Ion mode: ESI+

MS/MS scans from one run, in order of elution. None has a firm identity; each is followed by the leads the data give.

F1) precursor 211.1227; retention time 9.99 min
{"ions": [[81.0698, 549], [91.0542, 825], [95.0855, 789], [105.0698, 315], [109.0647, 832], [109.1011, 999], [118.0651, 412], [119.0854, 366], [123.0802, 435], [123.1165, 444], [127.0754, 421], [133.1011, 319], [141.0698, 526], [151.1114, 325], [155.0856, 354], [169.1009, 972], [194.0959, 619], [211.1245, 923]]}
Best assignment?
By mass alone: 169.1009 C13H13+, 155.0856 C12H11+, 141.0698 C11H9+, 123.1165 C9H15+, 119.0854 C9H11+, 118.0651 C8H8N+, 109.1011 C8H13+, 105.0698 C8H9+, 91.0542 C7H7+. Often a marker: 91.0542 (benzyl or tropylium); isomers are possible. No confident formula. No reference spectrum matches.

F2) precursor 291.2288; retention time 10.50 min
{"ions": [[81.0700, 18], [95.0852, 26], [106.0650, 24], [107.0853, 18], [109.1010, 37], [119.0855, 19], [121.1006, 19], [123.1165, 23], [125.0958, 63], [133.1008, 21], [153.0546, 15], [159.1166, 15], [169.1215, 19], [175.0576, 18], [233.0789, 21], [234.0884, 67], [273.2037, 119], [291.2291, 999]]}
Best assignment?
By mass alone: 125.0958 C8H13O+, 123.1165 C9H15+, 109.1010 C8H13+, 95.0852 C7H11+, 81.0700 C6H9+. No confident formula. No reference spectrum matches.

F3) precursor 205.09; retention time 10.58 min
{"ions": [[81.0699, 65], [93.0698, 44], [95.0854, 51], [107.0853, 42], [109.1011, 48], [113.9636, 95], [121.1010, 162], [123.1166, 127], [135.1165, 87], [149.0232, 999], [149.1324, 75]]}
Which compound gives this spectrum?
By mass alone: 123.1166 C9H15+, 95.0854 C7H11+, 81.0699 C6H9+. No confident formula. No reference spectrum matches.

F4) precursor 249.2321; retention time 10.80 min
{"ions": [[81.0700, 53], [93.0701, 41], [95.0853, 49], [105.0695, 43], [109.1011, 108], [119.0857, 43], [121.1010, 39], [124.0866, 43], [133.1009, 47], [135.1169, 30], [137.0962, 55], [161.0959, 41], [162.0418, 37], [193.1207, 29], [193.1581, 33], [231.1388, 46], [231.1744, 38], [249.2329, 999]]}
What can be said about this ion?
By mass alone: 135.1169 C10H15+, 121.1010 C9H13+, 119.0857 C9H11+, 109.1011 C8H13+, 105.0695 C8H9+, 95.0853 C7H11+, 93.0701 C7H9+, 81.0700 C6H9+. No confident formula. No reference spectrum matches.

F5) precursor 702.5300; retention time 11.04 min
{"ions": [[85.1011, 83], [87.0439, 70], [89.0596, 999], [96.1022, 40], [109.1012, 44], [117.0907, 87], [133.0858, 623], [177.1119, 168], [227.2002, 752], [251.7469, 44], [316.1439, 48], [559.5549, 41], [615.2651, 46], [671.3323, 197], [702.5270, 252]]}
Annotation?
By mass alone: 117.0907 C6H13O2+, 89.0596 C4H9O2+, 87.0439 C4H7O2+, 85.1011 C6H13+. Often a marker: 89.0596 (polyethylene glycol unit); isomers are possible. No confident formula. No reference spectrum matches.

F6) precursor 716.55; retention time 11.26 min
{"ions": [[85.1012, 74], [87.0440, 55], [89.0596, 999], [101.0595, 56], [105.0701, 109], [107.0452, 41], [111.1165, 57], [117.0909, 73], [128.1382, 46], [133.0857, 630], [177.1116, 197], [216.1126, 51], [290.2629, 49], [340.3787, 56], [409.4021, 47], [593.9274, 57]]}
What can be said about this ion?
By mass alone: 117.0909 C6H13O2+, 111.1165 C8H15+, 105.0701 C8H9+, 101.0595 C5H9O2+, 89.0596 C4H9O2+, 87.0440 C4H7O2+, 85.1012 C6H13+. Often a marker: 89.0596 (polyethylene glycol unit); isomers are possible. No confident formula. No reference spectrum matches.

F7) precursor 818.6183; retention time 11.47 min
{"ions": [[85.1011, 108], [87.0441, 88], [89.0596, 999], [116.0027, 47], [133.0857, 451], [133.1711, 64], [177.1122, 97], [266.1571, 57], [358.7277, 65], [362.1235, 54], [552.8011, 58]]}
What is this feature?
By mass alone: 89.0596 C4H9O2+, 87.0441 C4H7O2+, 85.1011 C6H13+. Often a marker: 89.0596 (polyethylene glycol unit); isomers are possible. No confident formula. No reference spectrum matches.
